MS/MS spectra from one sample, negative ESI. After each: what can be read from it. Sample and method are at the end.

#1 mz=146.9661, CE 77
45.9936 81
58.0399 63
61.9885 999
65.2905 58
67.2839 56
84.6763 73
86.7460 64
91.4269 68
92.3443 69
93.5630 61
Reads as inorganic or metal-containing ion. A better scan would help confirm this. Estimated probability 0.78. Observed at 16.2 min.

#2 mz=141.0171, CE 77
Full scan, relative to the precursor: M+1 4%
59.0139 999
Tentative composition C4H6NaO4-. This ion alone may not settle the call. Estimated probability 0.82. Observed at 16.2 min.
Peak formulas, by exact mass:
- 59.0139: C2H3O2- (loss of C2H3NaO2)

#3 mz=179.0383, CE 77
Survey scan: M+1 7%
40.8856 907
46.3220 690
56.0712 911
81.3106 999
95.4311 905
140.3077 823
Tentative composition C6H11O4S-. A better scan would help confirm this. Much of the strong signal is not assigned to this ion. Observed at 16.1 min.

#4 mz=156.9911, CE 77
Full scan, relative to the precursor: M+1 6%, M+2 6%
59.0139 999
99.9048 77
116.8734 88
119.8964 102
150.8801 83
Precursor loses H3PO4 to 59.0139. Formula: undetermined. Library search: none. Observed at 16.1 min.

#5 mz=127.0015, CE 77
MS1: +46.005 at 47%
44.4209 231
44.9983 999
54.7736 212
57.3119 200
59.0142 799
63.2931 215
Likely salt cluster ion: C3H4O4Na-. Estimated probability 0.97. Observed at 16.2 min.

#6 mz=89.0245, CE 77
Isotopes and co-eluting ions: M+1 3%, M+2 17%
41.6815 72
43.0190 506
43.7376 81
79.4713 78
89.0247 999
The ion is C3H5O3-. A better scan would help confirm this. Estimated probability 0.98. Observed at 16.2 min.
Peak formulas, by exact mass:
- 89.0247: C3H5O3- (precursor)
- 43.0190: C2H3O- (loss of CH2O2)

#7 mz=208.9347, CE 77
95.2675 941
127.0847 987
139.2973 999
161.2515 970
Tentative composition C5H3Cl2N2OS-. A better scan would help confirm this. Much of the strong signal is not assigned to this ion. Observed at 16.1 min.

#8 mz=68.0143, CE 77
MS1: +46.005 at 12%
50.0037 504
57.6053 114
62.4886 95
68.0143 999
Ion C3H2NO-, likely [M-H]- of C3H3NO; structure open. A better scan would help confirm this. Estimated probability 0.85. Observed at 16.2 min.
Peak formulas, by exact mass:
- 68.0143: C3H2NO- (precursor)
- 50.0037: C3N- (loss of H2O)

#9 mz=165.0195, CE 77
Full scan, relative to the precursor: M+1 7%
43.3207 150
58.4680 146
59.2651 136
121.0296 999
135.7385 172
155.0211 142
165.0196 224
Ion C8H5O4-, likely [M-H]- of C8H6O4; structure open. A better scan would help confirm this. Estimated probability 0.85. Observed at 16.1 min.
Peak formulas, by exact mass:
- 165.0196: C8H5O4- (precursor)
- 121.0296: C7H5O2- (loss of CO2)

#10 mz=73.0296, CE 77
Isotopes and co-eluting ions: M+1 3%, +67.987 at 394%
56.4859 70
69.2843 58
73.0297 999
The ion is C3H5O2-. A better scan would help confirm this. Observed at 16.2 min.

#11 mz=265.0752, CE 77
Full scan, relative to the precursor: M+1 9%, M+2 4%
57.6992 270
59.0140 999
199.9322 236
The ion is C10H17O6S-. A better scan would help confirm this. Estimated probability 0.94. Observed at 16.2 min.
Peak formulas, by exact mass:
- 59.0140: C2H3O2-

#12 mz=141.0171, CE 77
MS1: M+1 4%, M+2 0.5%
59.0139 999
Tentative composition C4H6NaO4-. This ion alone may not settle the call. Estimated probability 0.84. Observed at 16.2 min.
Peak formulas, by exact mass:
- 59.0139: C2H3O2- (loss of C2H3NaO2)

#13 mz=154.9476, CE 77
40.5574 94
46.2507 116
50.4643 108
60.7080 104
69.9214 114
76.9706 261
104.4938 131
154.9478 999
Tentative composition C2H3O4S2-. A better scan would help confirm this. The spectrum may be mixed. Observed at 16.2 min.

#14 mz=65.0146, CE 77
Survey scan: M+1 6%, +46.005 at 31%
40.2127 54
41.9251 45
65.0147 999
The ion is C3HN2-. A better scan would help confirm this. Observed at 16.2 min.

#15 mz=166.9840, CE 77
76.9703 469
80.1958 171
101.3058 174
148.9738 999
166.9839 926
Reads as inorganic or metal-containing ion. Estimated probability 0.80. Observed at 16.2 min.

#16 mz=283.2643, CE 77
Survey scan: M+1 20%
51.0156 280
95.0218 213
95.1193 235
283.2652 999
The ion is C18H35O2-. Observed at 16.2 min.

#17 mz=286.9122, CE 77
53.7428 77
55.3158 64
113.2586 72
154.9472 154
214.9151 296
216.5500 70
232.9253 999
Reads as inorganic or metal-containing ion. A better scan would help confirm this. Estimated probability 0.78. Observed at 16.2 min.

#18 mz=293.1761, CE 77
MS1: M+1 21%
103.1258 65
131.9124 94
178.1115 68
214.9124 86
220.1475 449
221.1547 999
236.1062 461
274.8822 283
Candidate ion formulas, none certain: C17H25O4- (score 0.86, explains 59%). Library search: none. Observed at 16.2 min.

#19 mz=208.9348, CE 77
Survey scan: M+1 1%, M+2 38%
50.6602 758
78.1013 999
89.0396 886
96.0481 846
Tentative composition C5H3Cl2N2OS-. A better scan would help confirm this. Much of the strong signal is not assigned to this ion. Observed at 16.2 min.

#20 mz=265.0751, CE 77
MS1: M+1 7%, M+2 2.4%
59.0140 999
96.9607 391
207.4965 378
The ion is C10H17O6S-. A better scan would help confirm this. Estimated probability 0.91. Observed at 16.2 min.
Peak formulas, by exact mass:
- 96.9607: HO4S-
- 59.0140: C2H3O2-

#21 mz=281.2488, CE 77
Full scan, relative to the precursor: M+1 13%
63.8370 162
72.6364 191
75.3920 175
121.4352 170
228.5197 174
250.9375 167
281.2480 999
The ion is C18H33O2-. A better scan would help confirm this. Much of the strong signal is not assigned to this ion. Observed at 16.2 min.

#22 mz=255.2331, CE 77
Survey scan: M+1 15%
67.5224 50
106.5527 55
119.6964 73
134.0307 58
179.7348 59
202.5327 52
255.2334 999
Tentative composition C16H31O2-. A better scan would help confirm this. Observed at 16.2 min.

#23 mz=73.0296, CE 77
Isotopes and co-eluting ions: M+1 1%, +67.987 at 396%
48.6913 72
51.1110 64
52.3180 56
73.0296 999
Tentative composition C3H5O2-. A better scan would help confirm this. Observed at 16.1 min.

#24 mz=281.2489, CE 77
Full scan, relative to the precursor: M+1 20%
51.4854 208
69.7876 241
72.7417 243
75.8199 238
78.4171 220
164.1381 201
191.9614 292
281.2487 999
The ion is C18H33O2-. A better scan would help confirm this. Much of the strong signal is not assigned to this ion. Observed at 16.2 min.

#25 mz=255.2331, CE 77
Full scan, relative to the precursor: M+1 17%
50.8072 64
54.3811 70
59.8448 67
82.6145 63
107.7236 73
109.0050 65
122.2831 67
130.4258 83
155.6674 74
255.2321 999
Tentative composition C16H31O2-. A better scan would help confirm this. Observed at 16.1 min.

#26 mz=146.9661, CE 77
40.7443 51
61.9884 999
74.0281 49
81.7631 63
Reads as inorganic or metal-containing ion. A better scan would help confirm this. Estimated probability 0.78. Observed at 16.1 min.

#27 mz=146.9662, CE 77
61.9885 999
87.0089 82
Reads as inorganic or metal-containing ion. A better scan would help confirm this. Estimated probability 0.78. Observed at 16.2 min.

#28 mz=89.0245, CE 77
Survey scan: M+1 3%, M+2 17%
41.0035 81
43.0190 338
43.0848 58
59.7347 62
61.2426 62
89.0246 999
The ion is C3H5O3-. Estimated probability 1.00. Observed at 16.1 min.
Peak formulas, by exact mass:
- 89.0246: C3H5O3- (precursor)
- 43.0190: C2H3O- (loss of CH2O2)
- 41.0035: C2HO- (loss of CH4O2)

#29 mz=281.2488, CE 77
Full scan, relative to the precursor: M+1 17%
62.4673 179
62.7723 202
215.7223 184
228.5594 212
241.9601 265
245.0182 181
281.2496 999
The ion is C18H33O2-. A better scan would help confirm this. Much of the strong signal is not assigned to this ion. Observed at 16.1 min.

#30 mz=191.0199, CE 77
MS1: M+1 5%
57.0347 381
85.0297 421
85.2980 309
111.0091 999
Tentatively Citric acid, O=C(O)CC(O)(CC(=O)O)C(=O)O or a related isomer (C6H8O7, [M-H]-). Estimated probability 0.52. Observed at 16.1 min.
Peak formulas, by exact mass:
- 111.0091: C5H3O3- (loss of CH4O4)
- 85.0297: C4H5O2-
- 57.0347: C3H5O-
Ranked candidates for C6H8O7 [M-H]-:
- 41% Citric acid, O=C(O)CC(O)(CC(=O)O)C(=O)O
- 10% Glucaro-1,4-lactone, O=C1OC(C(O)C(=O)O)C(O)C1O
- 4% Isocitric acid, O=C(O)CC(C(=O)O)C(O)C(=O)O
- 45% not listed

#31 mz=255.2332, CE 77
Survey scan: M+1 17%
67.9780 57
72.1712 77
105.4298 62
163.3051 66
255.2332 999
The ion is C16H31O2-. A better scan would help confirm this. Observed at 16.2 min.

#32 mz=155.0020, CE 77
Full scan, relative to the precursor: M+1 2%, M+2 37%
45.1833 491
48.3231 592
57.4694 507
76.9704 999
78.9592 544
Tentative composition C3H7O5S-. A better scan would help confirm this. Observed at 16.2 min.

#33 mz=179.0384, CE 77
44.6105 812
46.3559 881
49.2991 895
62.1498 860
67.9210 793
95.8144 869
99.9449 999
Tentative composition C6H11O4S-. A better scan would help confirm this. Much of the strong signal is not assigned to this ion. Observed at 16.2 min.

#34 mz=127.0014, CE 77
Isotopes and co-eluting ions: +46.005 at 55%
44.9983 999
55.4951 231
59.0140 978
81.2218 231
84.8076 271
Likely salt cluster ion: C3H4O4Na-. Estimated probability 0.97. Observed at 16.1 min.

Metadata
Organism or sample type: Escherichia coli
Instrument: Thermo Orbitrap Exploris 240
This injection: strain: clinical isolate; dose: 4x MIC; time: 2 h; material: bacterial cell pellet
Dataset: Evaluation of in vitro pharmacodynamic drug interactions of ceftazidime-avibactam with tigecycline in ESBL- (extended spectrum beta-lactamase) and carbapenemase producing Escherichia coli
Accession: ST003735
